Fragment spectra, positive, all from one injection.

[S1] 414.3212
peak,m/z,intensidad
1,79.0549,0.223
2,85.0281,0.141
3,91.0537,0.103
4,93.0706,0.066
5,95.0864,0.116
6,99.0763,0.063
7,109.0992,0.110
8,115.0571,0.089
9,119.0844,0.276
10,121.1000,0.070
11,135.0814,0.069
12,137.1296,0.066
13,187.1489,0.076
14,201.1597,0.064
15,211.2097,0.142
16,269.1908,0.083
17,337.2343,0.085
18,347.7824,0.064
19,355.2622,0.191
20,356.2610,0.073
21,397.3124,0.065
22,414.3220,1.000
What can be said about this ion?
Tentative composition C23H44NO5+. This scan alone may not settle the call. Retention time: 4.5 min.

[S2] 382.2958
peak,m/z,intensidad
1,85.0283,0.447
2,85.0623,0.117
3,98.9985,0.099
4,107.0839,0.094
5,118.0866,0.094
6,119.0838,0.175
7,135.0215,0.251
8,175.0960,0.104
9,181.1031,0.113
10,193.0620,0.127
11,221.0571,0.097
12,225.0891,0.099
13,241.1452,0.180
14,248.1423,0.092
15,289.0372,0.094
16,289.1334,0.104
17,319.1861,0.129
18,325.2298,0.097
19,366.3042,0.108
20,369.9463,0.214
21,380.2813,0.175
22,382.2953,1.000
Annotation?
Composition C22H40NO4+; not identified further. Retention time: 4.2 min.

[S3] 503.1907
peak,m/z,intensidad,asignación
1,77.0384,0.011,
2,99.0452,0.029,
3,105.0332,0.184,C7H5O+
4,106.0359,0.013,
5,115.0742,0.010,
6,119.0882,0.019,
7,149.0122,0.012,
8,149.0599,1.000,C9H9O2+
9,150.0641,0.101,
10,163.0777,0.017,
11,191.1025,0.010,
12,193.0854,0.094,C11H13O3+
13,194.0869,0.016,
14,233.0838,0.015,
15,286.1873,0.011,
16,293.0848,0.016,
17,337.1304,0.058,
18,435.3306,0.012,
19,444.7948,0.012,
20,500.2954,0.014,
What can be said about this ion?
Tentative composition C26H31O10+. This scan alone may not settle the call. (p = 0.65). Retention time: 4.8 min.

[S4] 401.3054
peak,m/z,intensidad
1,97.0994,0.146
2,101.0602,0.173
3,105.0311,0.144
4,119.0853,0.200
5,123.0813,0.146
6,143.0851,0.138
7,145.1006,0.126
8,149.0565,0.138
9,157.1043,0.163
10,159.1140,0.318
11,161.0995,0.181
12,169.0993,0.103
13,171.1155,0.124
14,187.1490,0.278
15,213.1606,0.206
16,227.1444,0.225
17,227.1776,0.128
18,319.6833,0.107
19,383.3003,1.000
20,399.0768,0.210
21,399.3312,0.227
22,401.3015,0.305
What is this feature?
Composition C26H41O3+; not identified further. Retention time: 4.9 min.

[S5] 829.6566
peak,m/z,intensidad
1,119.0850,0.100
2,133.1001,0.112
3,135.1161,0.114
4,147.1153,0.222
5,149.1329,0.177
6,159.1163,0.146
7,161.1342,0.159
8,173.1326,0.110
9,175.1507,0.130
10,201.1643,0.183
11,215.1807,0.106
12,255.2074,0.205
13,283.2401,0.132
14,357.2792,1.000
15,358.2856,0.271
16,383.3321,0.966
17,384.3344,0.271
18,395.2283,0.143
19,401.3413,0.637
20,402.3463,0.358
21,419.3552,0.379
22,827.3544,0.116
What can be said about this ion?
Small ions: 173.1326 C13H17+, 159.1163 C12H15+, 149.1329 C11H17+, 119.0850 C9H11+. Retention time: 4.5 min.

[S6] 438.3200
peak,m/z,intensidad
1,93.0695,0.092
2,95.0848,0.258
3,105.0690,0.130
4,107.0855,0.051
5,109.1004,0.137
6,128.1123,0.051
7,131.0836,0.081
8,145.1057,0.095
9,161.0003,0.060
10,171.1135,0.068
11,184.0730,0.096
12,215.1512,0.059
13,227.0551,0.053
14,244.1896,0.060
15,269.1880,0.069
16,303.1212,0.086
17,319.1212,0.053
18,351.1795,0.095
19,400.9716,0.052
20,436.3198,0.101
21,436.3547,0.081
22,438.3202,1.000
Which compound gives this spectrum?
Small ions: 107.0855 C8H11+, 95.0848 C7H11+, 93.0695 C7H9+. Retention time: 4.4 min.

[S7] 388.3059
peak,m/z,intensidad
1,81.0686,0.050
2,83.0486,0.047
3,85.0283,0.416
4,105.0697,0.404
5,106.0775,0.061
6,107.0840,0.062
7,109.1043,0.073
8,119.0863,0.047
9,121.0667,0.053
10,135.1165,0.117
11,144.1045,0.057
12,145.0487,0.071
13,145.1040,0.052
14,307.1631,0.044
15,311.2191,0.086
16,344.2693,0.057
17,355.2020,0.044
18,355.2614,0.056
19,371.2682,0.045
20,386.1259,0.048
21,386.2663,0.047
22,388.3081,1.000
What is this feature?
Ranked ion formulas (unconfirmed): C21H42NO5+ (41% of fragment height). Small ions: 135.1165 C10H15+, 105.0697 C8H9+, 85.0283 C4H5O2+. Retention time: 4.1 min.

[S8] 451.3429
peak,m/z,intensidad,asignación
1,105.0683,0.215,
2,107.0854,0.291,C8H11+
3,121.1008,0.134,C9H13+
4,133.1016,0.141,C10H13+
5,135.1160,0.189,C10H15+
6,145.1015,0.125,C11H13+
7,147.1173,0.280,C11H15+
8,149.1315,0.268,C11H17+
9,157.0860,0.376,C8H13O3+
10,163.1457,0.166,
11,201.1608,0.125,
12,207.1382,0.180,C13H19O2+
13,229.1959,0.173,C17H25+
14,233.1565,0.127,
15,257.2321,0.169,
16,323.2774,0.289,
17,355.2578,0.132,
18,356.2687,0.136,
19,397.3130,0.272,
20,398.3036,0.150,
21,415.3192,1.000,C27H43O3+ (2 H2O lost)
22,449.2578,0.162,
Which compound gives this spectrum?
Likely formula C27H46O5 ([M+H]+, ion C27H47O5+). Likely class: Steroids and steroid derivatives. (p = 0.73). Retention time: 4.5 min.
Possible structures for C27H46O5 [M+H]+ (probability): 3alpha,7alpha,24-trihydroxy-5beta-cholestan-26-oic acid, CC(CCC(O)C(C)C(=O)O)C1CCC2C3C(O)CC4CC(O)CCC4(C)C3CCC12C 0.22; something else 0.78

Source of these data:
Sample origin: Homo sapiens
Acquired on: maXis
Preparation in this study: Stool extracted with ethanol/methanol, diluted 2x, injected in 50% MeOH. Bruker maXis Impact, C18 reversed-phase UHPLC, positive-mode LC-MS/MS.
Clinical group: vaginal birth
Material: stool
Extract: 90% EtOH
Treatment: antibiotic use within <1 month
Title: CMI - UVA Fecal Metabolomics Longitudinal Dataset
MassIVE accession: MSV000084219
